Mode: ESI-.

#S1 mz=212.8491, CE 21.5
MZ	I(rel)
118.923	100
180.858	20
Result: Likely inorganic or metal-containing ion. The spectrum may be mixed. Elutes at 27.1 min.

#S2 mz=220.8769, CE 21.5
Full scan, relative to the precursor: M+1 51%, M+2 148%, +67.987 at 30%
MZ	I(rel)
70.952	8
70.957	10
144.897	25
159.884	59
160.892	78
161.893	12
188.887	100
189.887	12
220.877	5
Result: Likely inorganic or metal-containing ion. Elutes at 27.1 min.

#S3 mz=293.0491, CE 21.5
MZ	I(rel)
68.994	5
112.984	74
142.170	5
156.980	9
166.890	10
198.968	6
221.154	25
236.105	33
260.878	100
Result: Likely inorganic or metal-containing ion. The spectrum may be mixed. Elutes at 27.1 min.

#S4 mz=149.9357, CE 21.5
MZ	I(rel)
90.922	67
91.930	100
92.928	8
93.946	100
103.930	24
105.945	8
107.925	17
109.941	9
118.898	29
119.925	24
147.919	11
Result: Likely inorganic or metal-containing ion. Elutes at 27.1 min.

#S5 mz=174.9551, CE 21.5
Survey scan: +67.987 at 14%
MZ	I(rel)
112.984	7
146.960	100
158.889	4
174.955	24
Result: Likely inorganic or metal-containing ion. Elutes at 27.1 min.

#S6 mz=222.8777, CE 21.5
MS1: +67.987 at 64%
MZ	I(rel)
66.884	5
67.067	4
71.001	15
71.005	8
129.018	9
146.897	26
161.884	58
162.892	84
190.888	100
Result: Likely inorganic or metal-containing ion. Elutes at 27.0 min.

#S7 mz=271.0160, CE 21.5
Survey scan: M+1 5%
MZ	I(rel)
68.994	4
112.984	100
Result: Likely inorganic or metal-containing ion. Elutes at 27.0 min.

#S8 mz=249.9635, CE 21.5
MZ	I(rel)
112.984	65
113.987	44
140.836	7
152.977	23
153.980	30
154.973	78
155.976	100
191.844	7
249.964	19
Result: Likely inorganic or metal-containing ion. The spectrum may be mixed. Elutes at 27.0 min.

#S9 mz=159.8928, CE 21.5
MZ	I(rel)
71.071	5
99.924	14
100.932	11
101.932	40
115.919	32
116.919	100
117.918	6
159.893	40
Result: Likely inorganic or metal-containing ion. The spectrum may be mixed. Elutes at 27.1 min.

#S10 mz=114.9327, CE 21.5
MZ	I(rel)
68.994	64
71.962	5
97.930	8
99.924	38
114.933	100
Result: Likely inorganic or metal-containing ion. A better scan would help confirm this. The spectrum may be mixed. Elutes at 27.0 min.

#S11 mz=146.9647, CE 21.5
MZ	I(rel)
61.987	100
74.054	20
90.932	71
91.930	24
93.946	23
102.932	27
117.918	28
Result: Likely inorganic or metal-containing ion. The spectrum may be mixed. Elutes at 27.0 min.

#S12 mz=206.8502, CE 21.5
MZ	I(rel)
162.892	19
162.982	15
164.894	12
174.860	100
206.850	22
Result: Likely inorganic or metal-containing ion. Elutes at 27.0 min.

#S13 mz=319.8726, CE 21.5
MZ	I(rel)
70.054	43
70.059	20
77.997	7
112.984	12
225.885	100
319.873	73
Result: Likely inorganic or metal-containing ion. A better scan would help confirm this. Elutes at 27.0 min.

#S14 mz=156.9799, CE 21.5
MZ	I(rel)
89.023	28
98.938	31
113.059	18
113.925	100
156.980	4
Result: Likely inorganic or metal-containing ion. A better scan would help confirm this. The spectrum may be mixed. Elutes at 27.1 min.

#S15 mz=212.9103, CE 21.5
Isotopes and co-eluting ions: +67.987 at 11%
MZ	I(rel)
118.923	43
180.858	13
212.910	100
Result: Likely inorganic or metal-containing ion. Elutes at 27.0 min.

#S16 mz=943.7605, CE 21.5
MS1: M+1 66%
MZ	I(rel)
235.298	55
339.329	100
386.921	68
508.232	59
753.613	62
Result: Best ion formula, uncertain: C58H103O9-. Some main peaks are unassigned, so the spectrum may be mixed. Elutes at 27.1 min.

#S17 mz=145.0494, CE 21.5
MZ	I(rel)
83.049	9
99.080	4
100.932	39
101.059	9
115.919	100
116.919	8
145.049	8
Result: Likely inorganic or metal-containing ion. The spectrum may be mixed. Elutes at 27.0 min.

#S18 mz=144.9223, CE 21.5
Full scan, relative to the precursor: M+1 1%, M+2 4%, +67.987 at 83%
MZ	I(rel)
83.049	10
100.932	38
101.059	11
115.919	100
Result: Likely inorganic or metal-containing ion. Elutes at 27.0 min.

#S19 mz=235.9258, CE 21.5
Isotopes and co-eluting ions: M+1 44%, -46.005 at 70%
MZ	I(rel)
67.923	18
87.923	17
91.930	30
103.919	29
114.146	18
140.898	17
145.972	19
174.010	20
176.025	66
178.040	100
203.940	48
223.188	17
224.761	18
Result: Likely inorganic or metal-containing ion. A better scan would help confirm this. Elutes at 27.0 min.

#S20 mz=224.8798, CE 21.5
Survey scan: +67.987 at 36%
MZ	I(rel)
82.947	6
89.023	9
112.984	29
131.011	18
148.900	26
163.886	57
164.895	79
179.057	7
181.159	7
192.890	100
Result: Likely inorganic or metal-containing ion. Elutes at 27.0 min.

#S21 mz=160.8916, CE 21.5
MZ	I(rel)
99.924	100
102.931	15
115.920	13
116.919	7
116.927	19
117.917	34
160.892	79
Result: Likely inorganic or metal-containing ion. The spectrum may be mixed. Elutes at 27.1 min.

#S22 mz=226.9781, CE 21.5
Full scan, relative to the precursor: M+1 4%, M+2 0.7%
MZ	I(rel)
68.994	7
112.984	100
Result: Likely inorganic or metal-containing ion. A better scan would help confirm this. Elutes at 27.0 min.

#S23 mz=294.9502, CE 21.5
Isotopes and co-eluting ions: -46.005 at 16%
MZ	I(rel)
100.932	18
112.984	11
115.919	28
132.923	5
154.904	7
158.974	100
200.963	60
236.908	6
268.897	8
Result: Likely inorganic or metal-containing ion. Elutes at 27.1 min.

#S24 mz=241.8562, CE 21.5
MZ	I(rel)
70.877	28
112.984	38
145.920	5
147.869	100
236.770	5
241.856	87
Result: Likely inorganic or metal-containing ion. Elutes at 27.0 min.

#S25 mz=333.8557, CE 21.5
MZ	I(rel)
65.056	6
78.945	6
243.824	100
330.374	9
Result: Likely inorganic or metal-containing ion. Elutes at 27.0 min.

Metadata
Source: Solanum lycopersicum
Instrument: Thermo Q Exactive Plus Orbitrap
Material: roots
Extract: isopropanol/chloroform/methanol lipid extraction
Method: C30 reversed phase, negative mode
Strain: Moneymaker
Treatment: control (no waterlogging)
Dataset: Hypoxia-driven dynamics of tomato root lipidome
